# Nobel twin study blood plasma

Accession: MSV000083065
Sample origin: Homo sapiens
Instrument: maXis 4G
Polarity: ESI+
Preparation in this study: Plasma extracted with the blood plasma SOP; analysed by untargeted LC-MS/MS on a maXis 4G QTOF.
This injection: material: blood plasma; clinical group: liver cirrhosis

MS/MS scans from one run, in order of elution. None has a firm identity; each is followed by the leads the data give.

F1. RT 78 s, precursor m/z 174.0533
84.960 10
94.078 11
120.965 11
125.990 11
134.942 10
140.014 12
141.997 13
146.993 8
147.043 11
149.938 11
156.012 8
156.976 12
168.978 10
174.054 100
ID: Tentative composition C8H9NNaO2+. This ion alone may not settle the call.

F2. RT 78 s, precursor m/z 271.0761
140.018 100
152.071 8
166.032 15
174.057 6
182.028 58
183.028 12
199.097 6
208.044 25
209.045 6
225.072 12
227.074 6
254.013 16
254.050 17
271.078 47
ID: Likely 3-(Cystein-S-yl)paracetamol, CC(=O)Nc1ccc(O)c(SCC(N)C(=O)O)c1 (C11H14N2O4S, [M+H]+).
Annotated peaks: 271.078 C11H15N2O4S+ (precursor); 254.050 C11H12NO4S+; 208.044 C10H10NO2S+; 199.097 C10H15O4+; 182.028 C8H8NO2S+; 166.032 C8H8NOS+; 152.071 C8H10NO2+; 140.018 C6H6NOS+
Candidates for C11H14N2O4S [M+H]+, with the chance of each: 3-(Cystein-S-yl)paracetamol, CC(=O)Nc1ccc(O)c(SCC(N)C(=O)O)c1 (0.73); something else (0.27)

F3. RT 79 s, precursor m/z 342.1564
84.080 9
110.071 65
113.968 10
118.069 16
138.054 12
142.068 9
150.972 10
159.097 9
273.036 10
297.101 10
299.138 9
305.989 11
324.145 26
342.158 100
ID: Composition C17H20N5O3+; not identified further. This scan alone may not settle the call.
